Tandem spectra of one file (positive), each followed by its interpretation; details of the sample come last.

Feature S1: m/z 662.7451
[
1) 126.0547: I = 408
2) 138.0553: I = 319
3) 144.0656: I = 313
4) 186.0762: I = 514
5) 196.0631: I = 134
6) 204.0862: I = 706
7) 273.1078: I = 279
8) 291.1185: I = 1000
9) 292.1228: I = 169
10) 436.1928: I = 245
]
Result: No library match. No confident formula. By mass alone: 144.0656 C6H10NO3+, 138.0553 C7H8NO2+, 126.0547 C6H8NO2+. tR 3.1 min.

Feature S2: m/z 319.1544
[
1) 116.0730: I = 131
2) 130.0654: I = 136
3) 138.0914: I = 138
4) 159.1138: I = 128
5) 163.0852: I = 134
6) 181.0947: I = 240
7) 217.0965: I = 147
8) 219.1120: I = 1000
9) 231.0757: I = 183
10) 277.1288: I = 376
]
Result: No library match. No confident formula. By mass alone: 138.0914 C8H12NO+, 130.0654 C9H8N+. tR 3.5 min.

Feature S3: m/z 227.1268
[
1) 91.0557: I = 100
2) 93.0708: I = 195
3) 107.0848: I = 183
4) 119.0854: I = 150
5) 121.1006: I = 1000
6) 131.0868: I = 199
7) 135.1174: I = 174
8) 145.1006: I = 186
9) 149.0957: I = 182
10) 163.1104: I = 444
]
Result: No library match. No confident formula. Mass differences fit CH2O2 + H2O to 163.1104. By mass alone: 135.1174 C10H15+, 121.1006 C9H13+, 119.0854 C9H11+, 107.0848 C8H11+. tR 3.8 min.

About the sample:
Organism: Mus musculus
MS platform: maXis
Preparation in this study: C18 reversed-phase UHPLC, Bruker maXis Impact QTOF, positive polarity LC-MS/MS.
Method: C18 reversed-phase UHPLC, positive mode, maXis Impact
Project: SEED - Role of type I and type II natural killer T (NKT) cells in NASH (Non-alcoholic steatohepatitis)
